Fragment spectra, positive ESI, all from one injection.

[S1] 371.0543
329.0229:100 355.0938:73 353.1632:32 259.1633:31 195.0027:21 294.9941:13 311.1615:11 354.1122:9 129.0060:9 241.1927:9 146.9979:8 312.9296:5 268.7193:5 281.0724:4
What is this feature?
Reads as metal adduct ion. A better scan would help confirm this. Observed at 1608 s.

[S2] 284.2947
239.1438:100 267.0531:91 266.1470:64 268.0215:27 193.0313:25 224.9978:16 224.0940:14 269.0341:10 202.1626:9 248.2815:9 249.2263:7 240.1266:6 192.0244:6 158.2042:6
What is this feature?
Ion formula probably C18H38NO+. Much of the strong signal is not assigned to this ion. Observed at 1615 s.

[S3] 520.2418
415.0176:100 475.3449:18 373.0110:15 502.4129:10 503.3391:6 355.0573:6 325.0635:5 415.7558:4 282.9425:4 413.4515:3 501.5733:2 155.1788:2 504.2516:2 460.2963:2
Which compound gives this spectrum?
Reads as siloxane background ion. A better scan would help confirm this. Observed at 1617 s.

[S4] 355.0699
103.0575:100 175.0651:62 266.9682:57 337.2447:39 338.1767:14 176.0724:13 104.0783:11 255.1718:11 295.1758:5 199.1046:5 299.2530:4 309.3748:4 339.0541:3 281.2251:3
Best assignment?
Reads as siloxane background ion. A better scan would help confirm this. Observed at 1627 s.

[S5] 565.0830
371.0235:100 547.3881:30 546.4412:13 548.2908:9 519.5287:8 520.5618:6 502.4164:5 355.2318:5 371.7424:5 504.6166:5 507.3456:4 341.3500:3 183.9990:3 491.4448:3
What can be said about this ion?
Ion formula probably C16H27N2O16P2+. A better scan would help confirm this. Observed at 1636 s.

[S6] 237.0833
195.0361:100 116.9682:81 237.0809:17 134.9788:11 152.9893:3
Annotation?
Probably not a sample metabolite as such: calcium adduct ion, CaC8H21O3S+. Observed at 1637 s.

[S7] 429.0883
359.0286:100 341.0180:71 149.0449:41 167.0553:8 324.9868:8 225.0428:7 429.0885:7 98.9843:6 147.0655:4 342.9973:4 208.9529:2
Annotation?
Reads as siloxane background ion. Observed at 1645 s.

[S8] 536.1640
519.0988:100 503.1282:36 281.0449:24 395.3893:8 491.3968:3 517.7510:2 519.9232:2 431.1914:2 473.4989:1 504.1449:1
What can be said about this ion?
Reads as siloxane background ion. A better scan would help confirm this. Observed at 1648 s.

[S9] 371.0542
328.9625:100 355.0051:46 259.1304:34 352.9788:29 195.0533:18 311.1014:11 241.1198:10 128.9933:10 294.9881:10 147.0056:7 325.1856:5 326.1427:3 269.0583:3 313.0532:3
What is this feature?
Reads as metal adduct ion. A better scan would help confirm this. Observed at 1667 s.

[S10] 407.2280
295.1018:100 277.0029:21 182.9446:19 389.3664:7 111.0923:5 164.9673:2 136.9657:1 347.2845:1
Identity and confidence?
The ion is C20H39O4S2+. A better scan would help confirm this. Observed at 1670 s.

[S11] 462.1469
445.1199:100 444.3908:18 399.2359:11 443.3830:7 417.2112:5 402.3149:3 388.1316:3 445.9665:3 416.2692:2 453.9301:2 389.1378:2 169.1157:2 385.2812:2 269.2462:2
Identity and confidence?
Reads as siloxane background ion. A better scan would help confirm this. Observed at 1679 s.

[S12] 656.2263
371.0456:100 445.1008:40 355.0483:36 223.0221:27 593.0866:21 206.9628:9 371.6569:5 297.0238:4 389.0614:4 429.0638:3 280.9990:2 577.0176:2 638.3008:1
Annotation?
Reads as siloxane background ion. A better scan would help confirm this. Observed at 1699 s.

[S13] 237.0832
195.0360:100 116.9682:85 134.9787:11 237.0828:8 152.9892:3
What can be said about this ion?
Probably not a sample metabolite as such: calcium adduct ion, CaC8H21O3S+. Observed at 1701 s.

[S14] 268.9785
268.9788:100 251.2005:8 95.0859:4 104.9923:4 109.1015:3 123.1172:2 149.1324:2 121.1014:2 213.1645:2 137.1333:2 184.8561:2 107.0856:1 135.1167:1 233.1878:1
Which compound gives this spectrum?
Unknown. Observed at 1706 s.

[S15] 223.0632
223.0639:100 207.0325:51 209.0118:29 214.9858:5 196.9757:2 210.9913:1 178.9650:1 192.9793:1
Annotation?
Reads as siloxane background ion. Observed at 1713 s.

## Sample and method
Organism or sample type: Mus musculus
Acquired on: LTQ Orbitrap Velos Pro
Preparation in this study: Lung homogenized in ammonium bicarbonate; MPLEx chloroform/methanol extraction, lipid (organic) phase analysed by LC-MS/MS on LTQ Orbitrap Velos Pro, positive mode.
Run details: material: lung; method: lipidomics LC-MS/MS positive mode, LTQ Orbitrap Velos Pro; time: 1 days
Study: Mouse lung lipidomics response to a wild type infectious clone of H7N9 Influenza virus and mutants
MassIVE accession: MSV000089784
